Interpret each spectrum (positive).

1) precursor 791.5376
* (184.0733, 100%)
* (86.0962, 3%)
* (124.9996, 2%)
Best ion formula, uncertain: C43H78NNaO8P+. Class: Glycerophospholipids. The selected precursor is its M+1 isotope peak. (p = 0.84) The spectrum may be mixed. RT 8.8 min. Collision energy 30.

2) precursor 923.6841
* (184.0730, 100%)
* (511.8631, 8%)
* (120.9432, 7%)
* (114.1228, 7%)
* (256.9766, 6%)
Likely the lipid PC 44:6;O (C52H92NO9P, [M+NH4]+). (p = 0.72). RT 8.8 min. Collision energy 30.

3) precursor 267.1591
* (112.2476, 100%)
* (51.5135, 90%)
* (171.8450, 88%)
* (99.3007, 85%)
Best ion formula, uncertain: C15H23O4+. This scan alone may not settle the call. Much of the strong signal is not assigned to this ion. RT 8.8 min. Collision energy 30.

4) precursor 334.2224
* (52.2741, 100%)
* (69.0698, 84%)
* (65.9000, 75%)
Best ion formula, uncertain: C16H32NO6+. This scan alone may not settle the call. Much of the strong signal is not assigned to this ion. RT 8.8 min. Collision energy 30.

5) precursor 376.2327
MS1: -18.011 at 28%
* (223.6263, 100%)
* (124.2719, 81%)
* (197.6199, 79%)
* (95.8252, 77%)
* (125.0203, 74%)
Best ion formula, uncertain: C18H34NO7+. This scan alone may not settle the call. Much of the strong signal is not assigned to this ion. RT 8.8 min. Collision energy 30.

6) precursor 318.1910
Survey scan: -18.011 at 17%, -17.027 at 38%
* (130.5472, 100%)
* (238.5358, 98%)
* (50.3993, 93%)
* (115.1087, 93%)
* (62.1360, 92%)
Best ion formula, uncertain: C15H28NO6+. This scan alone may not settle the call. Much of the strong signal is not assigned to this ion. RT 8.8 min. Collision energy 30.

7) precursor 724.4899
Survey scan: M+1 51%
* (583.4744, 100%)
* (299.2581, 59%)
Composition C40H71NO8P+; not identified further. This scan alone may not settle the call. RT 8.8 min. Collision energy 30.

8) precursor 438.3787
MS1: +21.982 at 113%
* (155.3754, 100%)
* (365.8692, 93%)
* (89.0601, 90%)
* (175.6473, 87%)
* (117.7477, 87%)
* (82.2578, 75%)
Composition C23H52NO6+; not identified further. This scan alone may not settle the call. Much of the strong signal is not assigned to this ion. RT 8.8 min. Collision energy 30.

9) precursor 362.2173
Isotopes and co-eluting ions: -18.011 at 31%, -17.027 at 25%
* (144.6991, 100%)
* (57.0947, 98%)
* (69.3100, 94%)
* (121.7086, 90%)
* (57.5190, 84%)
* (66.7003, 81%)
Best ion formula, uncertain: C17H32NO7+. This scan alone may not settle the call. Much of the strong signal is not assigned to this ion. RT 8.8 min. Collision energy 30.

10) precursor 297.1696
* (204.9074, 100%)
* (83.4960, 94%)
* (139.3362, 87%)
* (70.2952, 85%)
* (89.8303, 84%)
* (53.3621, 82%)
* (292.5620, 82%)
Best ion formula, uncertain: C16H25O5+. This ion alone may not settle the call. Much of the strong signal is not assigned to this ion. The spectrum may be mixed. RT 8.8 min. Collision energy 30.

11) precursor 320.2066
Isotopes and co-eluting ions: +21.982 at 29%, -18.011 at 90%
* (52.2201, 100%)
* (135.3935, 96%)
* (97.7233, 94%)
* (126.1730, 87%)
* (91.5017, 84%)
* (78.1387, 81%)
Best ion formula, uncertain: C15H30NO6+. This ion alone may not settle the call. Much of the strong signal is not assigned to this ion. RT 8.8 min. Collision energy 30.

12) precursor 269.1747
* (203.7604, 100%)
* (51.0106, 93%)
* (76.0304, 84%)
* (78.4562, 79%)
Best ion formula, uncertain: C15H25O4+. This ion alone may not settle the call. Much of the strong signal is not assigned to this ion. The spectrum may be mixed. RT 8.8 min. Collision energy 30.

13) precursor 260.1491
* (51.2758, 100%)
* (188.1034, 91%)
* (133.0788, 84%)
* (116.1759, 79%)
Best ion formula, uncertain: C12H22NO5+. This scan alone may not settle the call. Much of the strong signal is not assigned to this ion. RT 8.8 min. Collision energy 30.

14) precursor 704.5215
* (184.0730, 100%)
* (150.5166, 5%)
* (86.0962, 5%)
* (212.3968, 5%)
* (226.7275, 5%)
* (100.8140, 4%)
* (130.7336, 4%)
Composition C38H75NO8P+; not identified further. (p = 0.98). RT 8.8 min. Collision energy 30.

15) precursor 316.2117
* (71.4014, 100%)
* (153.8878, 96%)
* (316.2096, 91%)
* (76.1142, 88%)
Best ion formula, uncertain: C16H30NO5+. This scan alone may not settle the call. Much of the strong signal is not assigned to this ion. The spectrum may be mixed. RT 8.8 min. Collision energy 30.

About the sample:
Source: Caenorhabditis elegans
Acquired on: Thermo Orbitrap ID-X Tribrid
Method: positive mode lipidomics, C18
Material: whole worms (day 1 adults)
Time: day 1 adult
Medium: NGM plates with OP50, 51 mM NaCl
Genotype: wild type
Sample metadata: sample source: C.Elegans tissue
Study: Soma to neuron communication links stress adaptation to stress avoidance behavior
